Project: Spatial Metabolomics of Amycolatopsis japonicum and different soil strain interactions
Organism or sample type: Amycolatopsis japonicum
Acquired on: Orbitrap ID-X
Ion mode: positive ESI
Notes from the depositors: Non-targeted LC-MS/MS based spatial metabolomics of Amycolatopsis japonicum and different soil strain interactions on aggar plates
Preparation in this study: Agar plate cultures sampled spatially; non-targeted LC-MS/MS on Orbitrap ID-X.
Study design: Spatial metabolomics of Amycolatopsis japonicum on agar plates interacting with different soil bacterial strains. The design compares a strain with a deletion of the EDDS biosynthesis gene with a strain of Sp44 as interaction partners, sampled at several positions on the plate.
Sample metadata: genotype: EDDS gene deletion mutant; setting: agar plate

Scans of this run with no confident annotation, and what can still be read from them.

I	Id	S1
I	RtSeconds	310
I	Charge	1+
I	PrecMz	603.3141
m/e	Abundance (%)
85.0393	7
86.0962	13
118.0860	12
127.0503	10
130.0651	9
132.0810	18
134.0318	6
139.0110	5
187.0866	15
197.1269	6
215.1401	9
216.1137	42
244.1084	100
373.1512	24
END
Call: Tentative composition C29H43N6O8+. (p = 0.70).
Peaks: 85.0393 = C3H5N2O+ | 86.0962 = C5H12N+ | 118.0860 = C5H12NO2+ | 127.0503 = C5H7N2O2+ | 130.0651 = C9H8N+ | 132.0810 = C9H10N+ | 187.0866 = C11H11N2O+ | 216.1137 = C12H14N3O+ | 244.1084 = C13H14N3O2+ | 373.1512 = C18H21N4O5+

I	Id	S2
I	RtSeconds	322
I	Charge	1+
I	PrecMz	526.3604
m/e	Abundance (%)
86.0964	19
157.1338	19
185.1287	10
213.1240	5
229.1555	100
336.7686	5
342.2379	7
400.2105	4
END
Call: Ion C26H48N5O6+, likely [M+H]+ of C26H47N5O6; structure open.

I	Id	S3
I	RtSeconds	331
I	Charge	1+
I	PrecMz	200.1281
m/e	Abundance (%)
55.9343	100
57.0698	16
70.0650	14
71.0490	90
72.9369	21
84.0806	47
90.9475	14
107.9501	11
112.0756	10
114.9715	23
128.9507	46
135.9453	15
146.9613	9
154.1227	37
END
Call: Ion C10H18NO3+, likely [M+H]+ of C10H17NO3; structure open. Much of the strong signal is not assigned to this ion.

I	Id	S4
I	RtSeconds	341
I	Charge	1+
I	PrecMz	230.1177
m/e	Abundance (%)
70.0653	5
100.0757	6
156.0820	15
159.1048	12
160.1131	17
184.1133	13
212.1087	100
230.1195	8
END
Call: Tentative composition C14H16NO2+. Another ion of the same compound would help confirm this.

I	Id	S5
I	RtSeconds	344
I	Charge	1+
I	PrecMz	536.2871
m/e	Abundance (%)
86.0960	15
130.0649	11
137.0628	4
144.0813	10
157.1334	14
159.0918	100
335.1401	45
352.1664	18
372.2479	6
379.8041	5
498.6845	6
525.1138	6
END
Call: Ion C29H38N5O5+, likely [M+H]+ of C29H37N5O5; structure open. (p = 0.79).
Peaks: 86.0960 = C5H12N+ | 130.0649 = C9H8N+ | 144.0813 = C10H10N+ | 157.1334 = C8H17N2O+ | 159.0918 = C10H11N2+

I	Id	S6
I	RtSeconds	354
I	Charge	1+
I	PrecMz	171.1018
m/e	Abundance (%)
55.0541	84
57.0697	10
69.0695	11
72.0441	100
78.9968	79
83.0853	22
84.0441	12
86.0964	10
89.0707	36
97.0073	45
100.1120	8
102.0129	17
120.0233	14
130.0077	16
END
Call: Ion formula C9H15O3+; adduct and structure open. Much of the strong signal is not assigned to this ion.

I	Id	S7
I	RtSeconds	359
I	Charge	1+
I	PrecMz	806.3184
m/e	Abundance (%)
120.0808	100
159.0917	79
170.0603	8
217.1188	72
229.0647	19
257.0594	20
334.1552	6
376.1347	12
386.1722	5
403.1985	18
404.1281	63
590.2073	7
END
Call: Tentative composition C39H48N7O10S+. (p = 0.71).
Peaks: 120.0808 = C8H10N+ | 159.0917 = C10H11N2+ | 170.0603 = C11H8NO+ | 386.1722 = C21H20N7O+ | 590.2073 = C30H32N5O6S+

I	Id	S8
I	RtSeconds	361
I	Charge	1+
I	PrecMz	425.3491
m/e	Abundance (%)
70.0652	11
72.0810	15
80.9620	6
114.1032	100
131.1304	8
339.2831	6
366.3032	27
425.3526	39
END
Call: Ranked ion formulas (unconfirmed): C23H45N4O3+ 0.25. Fragments with one fitting formula: 72.0810 C4H10N+, 70.0652 C4H8N+.

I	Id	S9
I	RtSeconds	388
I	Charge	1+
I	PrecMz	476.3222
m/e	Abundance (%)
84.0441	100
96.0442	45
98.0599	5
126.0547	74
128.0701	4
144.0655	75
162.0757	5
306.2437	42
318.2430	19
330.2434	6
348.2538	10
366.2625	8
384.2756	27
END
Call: Ion C24H46NO8+, likely [M+H]+ of C24H45NO8; structure open. (p = 0.83).
Peaks: 84.0441 = C4H6NO+ | 96.0442 = C5H6NO+ | 98.0599 = C5H8NO+ | 126.0547 = C6H8NO2+ | 128.0701 = C6H10NO2+ | 144.0655 = C6H10NO3+ | 162.0757 = C6H12NO4+ | 330.2434 = C21H32NO2+ | 348.2538 = C21H34NO3+ | 366.2625 = C21H36NO4+

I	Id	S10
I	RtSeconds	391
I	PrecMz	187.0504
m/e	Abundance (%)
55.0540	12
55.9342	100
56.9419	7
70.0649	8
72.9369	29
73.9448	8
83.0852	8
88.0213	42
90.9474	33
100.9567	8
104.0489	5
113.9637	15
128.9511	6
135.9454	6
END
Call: Ion formula C10H7N2O2+; adduct and structure open. Possibly formed in the source. Much of the strong signal is not assigned to this ion.

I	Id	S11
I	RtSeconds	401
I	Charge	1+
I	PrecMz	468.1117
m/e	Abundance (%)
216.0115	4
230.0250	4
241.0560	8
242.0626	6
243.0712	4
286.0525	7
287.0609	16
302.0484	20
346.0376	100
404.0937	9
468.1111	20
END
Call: Ranked ion formulas (unconfirmed): C24H22NO7S+ 0.38.

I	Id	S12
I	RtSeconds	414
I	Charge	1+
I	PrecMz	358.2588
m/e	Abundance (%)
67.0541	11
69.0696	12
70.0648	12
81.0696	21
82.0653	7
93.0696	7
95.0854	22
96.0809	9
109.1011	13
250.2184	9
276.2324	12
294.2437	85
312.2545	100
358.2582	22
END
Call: Ion formula C19H36NO5+; adduct and structure open.

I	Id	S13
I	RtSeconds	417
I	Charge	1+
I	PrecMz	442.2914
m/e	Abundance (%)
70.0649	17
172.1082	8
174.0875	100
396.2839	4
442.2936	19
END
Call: Tentative composition C22H40N3O6+. (p = 0.50).
Peaks: 70.0649 = C4H8N+ | 172.1082 = C7H14N3O2+ | 174.0875 = C6H12N3O3+ | 396.2839 = C21H38N3O4+ | 442.2936 = C22H40N3O6+ precursor

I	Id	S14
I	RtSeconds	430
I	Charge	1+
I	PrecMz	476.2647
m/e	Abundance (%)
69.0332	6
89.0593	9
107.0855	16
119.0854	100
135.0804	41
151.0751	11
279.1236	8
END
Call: Tentative composition C26H38NO7+. (p = 0.61).
Peaks: 69.0332 = C4H5O+ | 107.0855 = C8H11+ | 119.0854 = C9H11+ | 135.0804 = C9H11O+ | 151.0751 = C9H11O2+

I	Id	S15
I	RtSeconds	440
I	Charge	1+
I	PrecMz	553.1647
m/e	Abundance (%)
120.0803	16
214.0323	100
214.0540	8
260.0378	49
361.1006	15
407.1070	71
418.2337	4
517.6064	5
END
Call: Precursor loses C6H10O4 to 407.1070. Fragments with one fitting formula: 120.0803 C8H10N+. Possible markers: 120.0803 (phenylalanine immonium).

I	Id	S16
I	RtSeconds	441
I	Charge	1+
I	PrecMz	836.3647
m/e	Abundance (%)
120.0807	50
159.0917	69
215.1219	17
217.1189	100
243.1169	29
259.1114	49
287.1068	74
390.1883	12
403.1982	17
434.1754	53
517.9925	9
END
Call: Fragments with one fitting formula: 159.0917 C10H11N2+, 120.0807 C8H10N+. Possible markers: 159.0917 (tryptophan immonium), 120.0807 (phenylalanine immonium).

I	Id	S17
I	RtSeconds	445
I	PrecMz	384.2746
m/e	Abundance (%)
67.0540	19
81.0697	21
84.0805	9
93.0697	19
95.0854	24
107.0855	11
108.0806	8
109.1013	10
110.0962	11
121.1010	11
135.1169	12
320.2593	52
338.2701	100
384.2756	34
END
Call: Ion formula C21H38NO5+; adduct and structure open. (p = 0.99).
Peaks: 67.0540 = C5H7+ | 81.0697 = C6H9+ | 84.0805 = C5H10N+ | 93.0697 = C7H9+ | 95.0854 = C7H11+ | 107.0855 = C8H11+ | 108.0806 = C7H10N+ | 109.1013 = C8H13+ | 110.0962 = C7H12N+ | 121.1010 = C9H13+ | 135.1169 = C10H15+ | 320.2593 = C20H34NO2+ | 384.2756 = C21H38NO5+ precursor

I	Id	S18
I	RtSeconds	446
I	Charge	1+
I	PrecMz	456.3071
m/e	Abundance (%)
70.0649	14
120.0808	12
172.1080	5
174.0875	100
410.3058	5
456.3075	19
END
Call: Ranked ion formulas (unconfirmed): C23H42N3O6+ 0.90. Top candidate: [M+H]+ of C23H41N3O6. Assuming C23H42N3O6+: fragment formulas: 174.0875 C6H12N3O3+, 172.1080 C7H14N3O2+, 120.0808 C8H10N+, 70.0649 C4H8N+.

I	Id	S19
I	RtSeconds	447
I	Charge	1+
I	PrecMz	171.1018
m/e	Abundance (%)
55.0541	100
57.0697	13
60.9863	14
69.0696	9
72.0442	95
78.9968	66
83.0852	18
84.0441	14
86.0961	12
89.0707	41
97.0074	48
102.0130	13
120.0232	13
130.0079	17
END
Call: Fragments with one fitting formula: 83.0852 C6H11+, 69.0696 C5H9+, 57.0697 C4H9+, 55.0541 C4H7+.

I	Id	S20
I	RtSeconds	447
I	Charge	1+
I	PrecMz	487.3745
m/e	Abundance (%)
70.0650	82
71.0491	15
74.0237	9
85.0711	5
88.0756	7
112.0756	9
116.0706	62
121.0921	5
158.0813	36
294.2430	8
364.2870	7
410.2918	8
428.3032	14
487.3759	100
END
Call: Ranked ion formulas (unconfirmed): C26H51N2O6+ 0.71. Assuming C26H51N2O6+: fragments: 294.2430 C18H32NO2+, 158.0813 C7H12NO3+, 116.0706 C5H10NO2+, 112.0756 C6H10NO+, 88.0756 C4H10NO+, 74.0237 C2H4NO2+, 71.0491 C4H7O+, 70.0650 C4H8N+.

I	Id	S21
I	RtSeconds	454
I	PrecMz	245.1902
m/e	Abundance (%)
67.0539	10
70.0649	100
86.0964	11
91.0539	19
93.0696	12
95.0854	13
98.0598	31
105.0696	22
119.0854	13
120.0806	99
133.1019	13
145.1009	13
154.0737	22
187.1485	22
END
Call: Fragments with one fitting formula: 145.1009 C11H13+, 119.0854 C9H11+, 105.0696 C8H9+, 95.0854 C7H11+, 93.0696 C7H9+, 91.0539 C7H7+, 67.0539 C5H7+. Possible markers: 91.0539 (benzyl or tropylium).

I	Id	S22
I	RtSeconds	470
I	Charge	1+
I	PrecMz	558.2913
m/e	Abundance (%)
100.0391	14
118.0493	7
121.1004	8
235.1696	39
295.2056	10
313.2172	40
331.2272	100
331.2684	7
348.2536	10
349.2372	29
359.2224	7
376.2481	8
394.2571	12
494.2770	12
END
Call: Tentative composition C27H44NO11+. (p = 0.82).
Peaks: 121.1004 = C9H13+ | 235.1696 = C15H23O2+ | 295.2056 = C21H27O+ | 331.2272 = C21H31O3+ | 348.2536 = C21H34NO3+ | 349.2372 = C21H33O4+ | 359.2224 = C22H31O4+ | 376.2481 = C22H34NO4+ | 394.2571 = C22H36NO5+

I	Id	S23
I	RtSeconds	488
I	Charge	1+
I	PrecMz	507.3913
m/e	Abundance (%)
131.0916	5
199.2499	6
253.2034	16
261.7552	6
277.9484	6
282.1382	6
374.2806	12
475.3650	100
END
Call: Ranked ion formulas (unconfirmed): C28H51N4O4+ 0.16. Precursor loses CH4O to 475.3650.

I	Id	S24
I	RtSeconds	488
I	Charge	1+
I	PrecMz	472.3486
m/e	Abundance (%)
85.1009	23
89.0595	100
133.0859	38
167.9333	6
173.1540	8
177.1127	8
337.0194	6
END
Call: [M+NH4]+ of C22H46O9; best candidate, uncertain: CCCCCCOCCOCCOCCOCCOCCOCCOCCOCCO. (p = 0.58).
Possible structures for C22H46O9 [M+NH4]+ (probability): 58% CCCCCCOCCOCCOCCOCCOCCOCCOCCOCCO | 8% CCC(C)CCOCCOCCOCCOCCOCCOCCOCCOCCO | 34% not listed
Peaks: 85.1009 = C6H13+ | 89.0595 = C4H9O2+ | 133.0859 = C6H13O3+ | 173.1540 = C10H21O2+ | 177.1127 = C8H17O4+

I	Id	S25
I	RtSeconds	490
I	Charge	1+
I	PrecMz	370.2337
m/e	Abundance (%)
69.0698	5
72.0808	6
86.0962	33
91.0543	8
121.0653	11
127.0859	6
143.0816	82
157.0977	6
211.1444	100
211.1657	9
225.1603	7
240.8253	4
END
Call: Tentative composition C18H32N3O5+. (p = 0.71).
Peaks: 69.0698 = C5H9+ | 72.0808 = C4H10N+ | 86.0962 = C5H12N+ | 91.0543 = C7H7+ | 121.0653 = C8H9O+ | 127.0859 = C6H11N2O+ | 143.0816 = C6H11N2O2+ | 157.0977 = C7H13N2O2+ | 211.1444 = C11H19N2O2+ | 225.1603 = C12H21N2O2+

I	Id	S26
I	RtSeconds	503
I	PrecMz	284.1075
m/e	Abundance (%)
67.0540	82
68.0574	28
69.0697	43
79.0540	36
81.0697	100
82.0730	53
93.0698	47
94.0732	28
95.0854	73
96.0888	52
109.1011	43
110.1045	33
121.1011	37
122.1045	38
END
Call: Ranked ion formulas (unconfirmed): C20H14NO+ 0.41. Fragments with one fitting formula: 121.1011 C9H13+, 109.1011 C8H13+, 95.0854 C7H11+, 93.0698 C7H9+, 81.0697 C6H9+, 79.0540 C6H7+, 69.0697 C5H9+, 67.0540 C5H7+.

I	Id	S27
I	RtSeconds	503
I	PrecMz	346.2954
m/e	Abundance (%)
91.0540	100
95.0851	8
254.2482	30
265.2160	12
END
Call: Tentative composition C19H40NO4+. This spectrum alone may not be enough to confirm it. (p = 0.66).
Peaks: 91.0540 = C7H7+ | 95.0851 = C7H11+ | 254.2482 = C16H32NO+ | 265.2160 = C17H29O2+

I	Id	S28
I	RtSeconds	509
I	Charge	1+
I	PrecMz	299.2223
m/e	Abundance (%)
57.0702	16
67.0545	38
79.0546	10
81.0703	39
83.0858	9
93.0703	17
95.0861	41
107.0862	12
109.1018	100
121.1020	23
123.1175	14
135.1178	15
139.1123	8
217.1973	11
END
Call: Ion C17H31O4+, likely [M+H]+ of C17H30O4; structure open. (p = 0.80).
Peaks: 57.0702 = C4H9+ | 67.0545 = C5H7+ | 79.0546 = C6H7+ | 81.0703 = C6H9+ | 83.0858 = C6H11+ | 93.0703 = C7H9+ | 95.0861 = C7H11+ | 107.0862 = C8H11+ | 109.1018 = C8H13+ | 121.1020 = C9H13+ | 123.1175 = C9H15+ | 139.1123 = C9H15O+

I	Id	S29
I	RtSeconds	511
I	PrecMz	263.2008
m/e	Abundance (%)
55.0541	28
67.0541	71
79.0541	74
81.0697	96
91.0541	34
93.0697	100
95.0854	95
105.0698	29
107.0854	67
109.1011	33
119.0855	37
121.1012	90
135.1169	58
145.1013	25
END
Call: Tentatively the lipid FA 17:3;O (C17H28O3, [M+H-H2O]+). (p = 0.56).
Peaks: 55.0541 = C4H7+ | 67.0541 = C5H7+ | 79.0541 = C6H7+ | 81.0697 = C6H9+ | 91.0541 = C7H7+ | 93.0697 = C7H9+ | 95.0854 = C7H11+ | 105.0698 = C8H9+ | 107.0854 = C8H11+ | 109.1011 = C8H13+ | 119.0855 = C9H11+ | 121.1012 = C9H13+ | 135.1169 = C10H15+ | 145.1013 = C11H13+
